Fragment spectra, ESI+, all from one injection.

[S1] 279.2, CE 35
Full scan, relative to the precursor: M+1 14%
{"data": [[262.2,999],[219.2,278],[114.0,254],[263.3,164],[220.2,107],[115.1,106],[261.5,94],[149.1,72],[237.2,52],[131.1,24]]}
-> Best ion formula, uncertain: C15H23N2O3+. This spectrum alone may not be enough to confirm it. RT 1064 s.

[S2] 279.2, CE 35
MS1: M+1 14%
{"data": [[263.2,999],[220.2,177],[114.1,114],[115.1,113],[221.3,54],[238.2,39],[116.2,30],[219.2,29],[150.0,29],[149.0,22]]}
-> Best ion formula, uncertain: C15H23N2O3+. This spectrum alone may not be enough to confirm it. RT 1064 s.

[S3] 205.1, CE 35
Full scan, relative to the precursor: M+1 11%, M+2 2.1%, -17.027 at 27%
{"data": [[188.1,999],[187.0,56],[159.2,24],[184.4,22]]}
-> Best ion formula, uncertain: C11H13N2O2+. This spectrum alone may not be enough to confirm it. RT 1065 s.
Possible structures for C11H12N2O2 [M+H]+ (probability): 4-(1H-benzimidazol-2-yl)butanoic acid, O=C(O)CCCc1nc2ccccc2[nH]1 (15%) | not listed (85%)

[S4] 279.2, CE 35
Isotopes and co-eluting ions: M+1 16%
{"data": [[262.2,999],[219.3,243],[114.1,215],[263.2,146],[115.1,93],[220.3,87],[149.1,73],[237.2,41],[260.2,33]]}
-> Best ion formula, uncertain: C15H23N2O3+. This spectrum alone may not be enough to confirm it. RT 1066 s.

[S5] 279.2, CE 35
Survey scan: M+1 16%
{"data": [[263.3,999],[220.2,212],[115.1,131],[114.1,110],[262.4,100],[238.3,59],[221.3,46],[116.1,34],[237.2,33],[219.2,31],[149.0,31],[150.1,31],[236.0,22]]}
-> Best ion formula, uncertain: C15H23N2O3+. This spectrum alone may not be enough to confirm it. RT 1067 s.

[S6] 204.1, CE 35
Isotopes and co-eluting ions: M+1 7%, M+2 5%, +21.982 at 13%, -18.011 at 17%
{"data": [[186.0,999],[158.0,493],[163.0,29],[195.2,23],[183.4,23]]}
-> Best ion formula, uncertain: C8H14NO5+. This spectrum alone may not be enough to confirm it. RT 1069 s.

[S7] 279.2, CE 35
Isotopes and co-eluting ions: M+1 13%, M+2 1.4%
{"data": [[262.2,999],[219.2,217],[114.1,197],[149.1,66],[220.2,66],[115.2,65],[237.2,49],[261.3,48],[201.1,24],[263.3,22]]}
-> Best ion formula, uncertain: C15H23N2O3+. This spectrum alone may not be enough to confirm it. RT 1070 s.

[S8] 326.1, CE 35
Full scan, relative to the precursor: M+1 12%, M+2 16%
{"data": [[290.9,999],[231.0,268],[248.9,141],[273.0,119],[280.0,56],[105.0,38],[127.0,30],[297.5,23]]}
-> Best ion formula, uncertain: C12H24NO9+. This spectrum alone may not be enough to confirm it. RT 1073 s.

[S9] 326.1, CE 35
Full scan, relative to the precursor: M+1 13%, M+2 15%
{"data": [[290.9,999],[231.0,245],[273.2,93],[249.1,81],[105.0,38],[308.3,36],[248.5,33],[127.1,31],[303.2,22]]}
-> Best ion formula, uncertain: C12H24NO9+. This spectrum alone may not be enough to confirm it. RT 1079 s.

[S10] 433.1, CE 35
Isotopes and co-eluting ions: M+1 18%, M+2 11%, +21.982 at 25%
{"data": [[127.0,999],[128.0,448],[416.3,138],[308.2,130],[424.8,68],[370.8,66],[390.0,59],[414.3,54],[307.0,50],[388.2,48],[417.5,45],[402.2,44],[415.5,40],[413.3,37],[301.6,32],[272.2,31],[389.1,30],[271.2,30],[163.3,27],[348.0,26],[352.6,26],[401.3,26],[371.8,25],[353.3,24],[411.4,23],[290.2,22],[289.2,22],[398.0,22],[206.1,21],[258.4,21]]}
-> Best ion formula, uncertain: C18H25O12+. This spectrum alone may not be enough to confirm it. RT 1082 s.

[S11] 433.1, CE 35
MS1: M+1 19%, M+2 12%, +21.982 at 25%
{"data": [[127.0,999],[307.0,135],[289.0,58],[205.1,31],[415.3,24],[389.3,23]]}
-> Best ion formula, uncertain: C18H25O12+. This spectrum alone may not be enough to confirm it. RT 1083 s.

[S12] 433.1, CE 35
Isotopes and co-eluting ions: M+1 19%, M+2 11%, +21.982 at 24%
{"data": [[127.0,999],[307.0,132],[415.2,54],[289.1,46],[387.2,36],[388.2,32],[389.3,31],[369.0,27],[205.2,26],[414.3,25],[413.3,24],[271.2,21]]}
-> Best ion formula, uncertain: C18H25O12+. This spectrum alone may not be enough to confirm it. RT 1085 s.

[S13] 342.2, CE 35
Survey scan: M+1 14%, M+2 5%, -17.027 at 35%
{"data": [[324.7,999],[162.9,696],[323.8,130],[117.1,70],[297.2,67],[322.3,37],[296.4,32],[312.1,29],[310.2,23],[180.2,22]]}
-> Best ion formula, uncertain: C13H28NO9+. This spectrum alone may not be enough to confirm it. RT 1086 s.

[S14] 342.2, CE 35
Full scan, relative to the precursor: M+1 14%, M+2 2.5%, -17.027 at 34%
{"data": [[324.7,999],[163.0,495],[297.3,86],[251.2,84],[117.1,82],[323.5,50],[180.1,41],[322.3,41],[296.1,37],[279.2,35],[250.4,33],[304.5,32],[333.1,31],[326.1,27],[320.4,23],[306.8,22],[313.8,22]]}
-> Best ion formula, uncertain: C13H28NO9+. This spectrum alone may not be enough to confirm it. RT 1088 s.

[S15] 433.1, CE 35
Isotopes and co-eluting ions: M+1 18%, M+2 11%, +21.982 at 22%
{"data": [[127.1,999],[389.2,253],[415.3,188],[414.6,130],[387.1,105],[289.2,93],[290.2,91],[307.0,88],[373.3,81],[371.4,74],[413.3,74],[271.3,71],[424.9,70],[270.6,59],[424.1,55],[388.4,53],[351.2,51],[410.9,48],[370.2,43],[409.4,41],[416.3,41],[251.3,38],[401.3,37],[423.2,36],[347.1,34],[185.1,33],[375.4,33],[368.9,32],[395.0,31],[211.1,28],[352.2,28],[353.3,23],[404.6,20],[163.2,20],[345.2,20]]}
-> Best ion formula, uncertain: C18H25O12+. This spectrum alone may not be enough to confirm it. RT 1088 s.

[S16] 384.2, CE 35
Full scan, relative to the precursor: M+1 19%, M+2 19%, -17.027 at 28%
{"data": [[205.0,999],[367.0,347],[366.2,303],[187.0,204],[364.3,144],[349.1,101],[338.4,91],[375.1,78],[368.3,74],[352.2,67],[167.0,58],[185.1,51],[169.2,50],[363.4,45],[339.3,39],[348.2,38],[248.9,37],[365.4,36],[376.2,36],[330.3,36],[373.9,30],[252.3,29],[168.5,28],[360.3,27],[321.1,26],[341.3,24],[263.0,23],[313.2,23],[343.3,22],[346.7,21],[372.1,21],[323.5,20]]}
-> Best ion formula, uncertain: C18H30N3O6+. This spectrum alone may not be enough to confirm it. RT 1089 s.

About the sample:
Listed for the study as a whole: Medicago truncatula, blank sample
Acquired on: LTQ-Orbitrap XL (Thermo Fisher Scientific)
Run details: tissue: shoot; cultivar: Jemalong A17; organism: Medicago truncatula
Study: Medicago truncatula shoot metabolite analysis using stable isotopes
